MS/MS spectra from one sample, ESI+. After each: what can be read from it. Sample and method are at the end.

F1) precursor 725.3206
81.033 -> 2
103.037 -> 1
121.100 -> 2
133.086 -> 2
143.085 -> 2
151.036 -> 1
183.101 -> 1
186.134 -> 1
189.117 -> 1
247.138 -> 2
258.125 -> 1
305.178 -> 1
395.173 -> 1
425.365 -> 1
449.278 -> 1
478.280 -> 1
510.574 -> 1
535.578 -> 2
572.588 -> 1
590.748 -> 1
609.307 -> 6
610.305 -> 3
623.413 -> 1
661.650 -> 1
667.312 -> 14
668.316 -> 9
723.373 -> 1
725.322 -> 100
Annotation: Low-mass fragments fit 143.085 C11H11+, 121.100 C9H13+. No confident formula. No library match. Eluted at 3.0 min.

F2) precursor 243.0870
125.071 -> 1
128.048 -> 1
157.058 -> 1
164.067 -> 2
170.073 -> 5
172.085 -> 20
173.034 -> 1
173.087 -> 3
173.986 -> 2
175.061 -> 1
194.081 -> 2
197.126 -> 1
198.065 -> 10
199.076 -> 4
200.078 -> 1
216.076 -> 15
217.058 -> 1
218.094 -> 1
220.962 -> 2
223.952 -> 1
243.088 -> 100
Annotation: The ion is C12H11N4O2+. This scan alone may not settle the call. Eluted at 3.1 min.

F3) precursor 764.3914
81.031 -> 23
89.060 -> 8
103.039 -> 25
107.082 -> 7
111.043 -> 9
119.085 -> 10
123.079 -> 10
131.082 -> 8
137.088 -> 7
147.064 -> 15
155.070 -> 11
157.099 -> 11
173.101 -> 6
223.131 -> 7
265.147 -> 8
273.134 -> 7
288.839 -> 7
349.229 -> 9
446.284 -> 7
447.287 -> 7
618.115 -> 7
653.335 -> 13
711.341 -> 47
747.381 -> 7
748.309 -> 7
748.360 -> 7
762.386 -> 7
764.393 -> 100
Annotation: Low-mass fragments fit 119.085 C9H11+, 103.039 C4H7O3+, 89.060 C4H9O2+. Possible markers: 89.060 (polyethylene glycol unit). No confident formula. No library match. Eluted at 3.1 min.

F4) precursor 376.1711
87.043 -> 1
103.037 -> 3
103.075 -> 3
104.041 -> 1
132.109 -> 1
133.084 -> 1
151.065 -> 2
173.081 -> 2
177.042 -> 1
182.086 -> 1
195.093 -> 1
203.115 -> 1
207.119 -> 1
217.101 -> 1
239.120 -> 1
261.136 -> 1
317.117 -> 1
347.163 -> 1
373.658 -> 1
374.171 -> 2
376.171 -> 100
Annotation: Low-mass fragments fit 103.075 C5H11O2+, 87.043 C4H7O2+. No confident formula. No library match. Eluted at 3.1 min.

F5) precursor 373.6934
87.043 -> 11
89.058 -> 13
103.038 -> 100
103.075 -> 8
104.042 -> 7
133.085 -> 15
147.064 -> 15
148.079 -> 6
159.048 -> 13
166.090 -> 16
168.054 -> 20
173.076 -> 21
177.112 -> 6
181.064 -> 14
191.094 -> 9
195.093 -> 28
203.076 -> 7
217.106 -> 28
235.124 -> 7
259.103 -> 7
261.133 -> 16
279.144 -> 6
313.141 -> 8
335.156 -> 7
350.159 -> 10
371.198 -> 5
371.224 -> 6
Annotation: Low-mass fragments fit 103.075 C5H11O2+, 103.038 C4H7O3+. No confident formula. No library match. Eluted at 3.2 min.

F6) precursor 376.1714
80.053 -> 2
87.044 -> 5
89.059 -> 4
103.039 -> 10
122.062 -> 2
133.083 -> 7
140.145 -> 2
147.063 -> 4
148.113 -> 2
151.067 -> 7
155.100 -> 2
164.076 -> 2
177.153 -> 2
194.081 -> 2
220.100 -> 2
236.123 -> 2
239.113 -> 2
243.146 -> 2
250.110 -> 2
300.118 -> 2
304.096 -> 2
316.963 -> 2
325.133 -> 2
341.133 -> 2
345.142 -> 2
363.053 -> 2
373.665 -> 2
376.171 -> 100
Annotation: Losses from the precursor: H2O + NH3 to 341.133. Low-mass fragments fit 103.039 C4H7O3+, 89.059 C4H9O2+, 87.044 C4H7O2+. Possible markers: 89.059 (polyethylene glycol unit). No confident formula. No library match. Eluted at 3.2 min.

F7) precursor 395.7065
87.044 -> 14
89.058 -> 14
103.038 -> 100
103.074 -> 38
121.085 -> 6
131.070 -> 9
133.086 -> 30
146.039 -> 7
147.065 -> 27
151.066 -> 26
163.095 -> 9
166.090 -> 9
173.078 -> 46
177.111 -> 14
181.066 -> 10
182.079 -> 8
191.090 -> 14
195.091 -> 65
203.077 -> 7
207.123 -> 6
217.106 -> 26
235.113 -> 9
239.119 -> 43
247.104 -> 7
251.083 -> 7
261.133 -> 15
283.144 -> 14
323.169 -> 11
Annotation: Low-mass fragments fit 121.085 C5H13O3+, 103.038 C4H7O3+, 87.044 C4H7O2+. No confident formula. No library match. Eluted at 3.2 min.

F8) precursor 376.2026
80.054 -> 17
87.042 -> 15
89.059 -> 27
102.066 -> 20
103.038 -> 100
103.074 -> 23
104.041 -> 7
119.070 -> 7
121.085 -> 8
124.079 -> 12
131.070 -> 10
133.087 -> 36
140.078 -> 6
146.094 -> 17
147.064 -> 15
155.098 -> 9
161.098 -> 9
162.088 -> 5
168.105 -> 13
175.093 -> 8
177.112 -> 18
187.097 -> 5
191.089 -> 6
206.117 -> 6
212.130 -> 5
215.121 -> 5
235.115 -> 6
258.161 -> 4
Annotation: Likely magnesium adduct ion: MgC13H33N2O7Na+. Confidence 0.59. Eluted at 3.2 min.

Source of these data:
Source: Homo sapiens
Mass spectrometer: maXis impact HD
Study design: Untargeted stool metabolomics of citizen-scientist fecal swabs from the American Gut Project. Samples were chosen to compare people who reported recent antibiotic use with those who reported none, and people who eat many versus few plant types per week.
Material: stool (fecal swab)
Extract: 90% ethanol-water
Method: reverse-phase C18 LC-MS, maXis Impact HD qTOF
Data set: American Gut Phase 1 - Metabolomics
